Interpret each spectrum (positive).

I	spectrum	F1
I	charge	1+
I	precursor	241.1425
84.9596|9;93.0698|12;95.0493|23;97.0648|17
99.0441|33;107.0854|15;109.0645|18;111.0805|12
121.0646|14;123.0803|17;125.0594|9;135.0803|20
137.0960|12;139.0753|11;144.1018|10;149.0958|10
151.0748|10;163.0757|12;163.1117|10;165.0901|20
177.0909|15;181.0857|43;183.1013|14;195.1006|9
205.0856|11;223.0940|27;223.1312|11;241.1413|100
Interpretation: Losses from the precursor: H2O to 223.1312, C2H6O to 195.1006. By mass alone: 163.1117 C11H15O+, 149.0958 C10H13O+, 137.0960 C9H13O+, 135.0803 C9H11O+, 125.0594 C7H9O2+, 123.0803 C8H11O+, 121.0646 C8H9O+, 111.0805 C7H11O+, 109.0645 C7H9O+, 107.0854 C8H11+, 99.0441 C5H7O2+, 97.0648 C6H9O+, 95.0493 C6H7O+, 93.0698 C7H9+. No formula scored well. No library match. RT = 78 s

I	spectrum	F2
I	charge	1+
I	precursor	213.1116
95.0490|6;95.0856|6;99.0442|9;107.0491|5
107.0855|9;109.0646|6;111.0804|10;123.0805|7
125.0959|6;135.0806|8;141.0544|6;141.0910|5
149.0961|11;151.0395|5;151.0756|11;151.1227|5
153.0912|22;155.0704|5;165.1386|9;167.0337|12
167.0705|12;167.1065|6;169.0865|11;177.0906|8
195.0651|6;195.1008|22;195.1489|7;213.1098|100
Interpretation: Losses from the precursor: H2O to 195.1008, C2H6O to 167.0705, C2H4O2 to 153.0912, CH2O2 + H2O to 149.0961. By mass alone: 169.0865 C9H13O3+, 167.0705 C9H11O3+, 155.0704 C8H11O3+, 153.0912 C9H13O2+, 151.0756 C9H11O2+, 149.0961 C10H13O+, 141.0910 C8H13O2+, 141.0544 C7H9O3+, 135.0806 C9H11O+, 125.0959 C8H13O+, 123.0805 C8H11O+, 111.0804 C7H11O+, 109.0646 C7H9O+, 107.0855 C8H11+, 107.0491 C7H7O+, 99.0442 C5H7O2+, 95.0856 C7H11+, 95.0490 C6H7O+. No formula scored well. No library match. RT = 79 s

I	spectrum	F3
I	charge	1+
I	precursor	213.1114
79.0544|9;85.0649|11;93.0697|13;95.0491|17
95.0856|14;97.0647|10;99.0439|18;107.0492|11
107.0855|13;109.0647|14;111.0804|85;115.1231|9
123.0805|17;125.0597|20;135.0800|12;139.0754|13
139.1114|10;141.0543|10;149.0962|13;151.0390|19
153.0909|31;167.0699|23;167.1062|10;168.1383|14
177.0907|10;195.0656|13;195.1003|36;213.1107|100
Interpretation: Likely formula C11H16O4 ([M+H]+, ion C11H17O4+). A better scan would help confirm this. RT = 86 s.
Peaks:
- 79.0544 C6H7+
- 85.0649 C5H9O+
- 93.0697 C7H9+
- 95.0491 C6H7O+
- 95.0856 C7H11+
- 97.0647 C6H9O+
- 99.0439 C5H7O2+
- 107.0492 C7H7O+
- 107.0855 C8H11+
- 109.0647 C7H9O+
- 111.0804 C7H11O+
- 123.0805 C8H11O+ loss of C3H6O3
- 125.0597 C7H9O2+ loss of C4H8O2
- 135.0800 C9H11O+ loss of C2H6O3
- 139.0754 C8H11O2+ loss of C3H6O2
- 139.1114 C9H15O+ loss of C2H2O3
- 141.0543 C7H9O3+ loss of C4H8O
- 149.0962 C10H13O+ loss of CH2O2 + H2O
- 151.0390 C8H7O3+ loss of C3H10O
- 153.0909 C9H13O2+ loss of C2H4O2
- 167.0699 C9H11O3+ loss of C2H6O
- 167.1062 C10H15O2+ loss of CH2O2
- 177.0907 C11H13O2+ loss of 2 H2O
- 213.1107 precursor

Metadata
Organism listed for the study: Homo sapiens
MS platform: Q Exactive
Study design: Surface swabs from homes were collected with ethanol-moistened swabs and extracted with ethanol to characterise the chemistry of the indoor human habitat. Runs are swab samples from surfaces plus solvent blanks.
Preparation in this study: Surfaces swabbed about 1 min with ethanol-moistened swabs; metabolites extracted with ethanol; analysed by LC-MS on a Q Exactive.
Material: surface swab
Extract: ethanol
Setting: house
Study: Homechem LCMS data
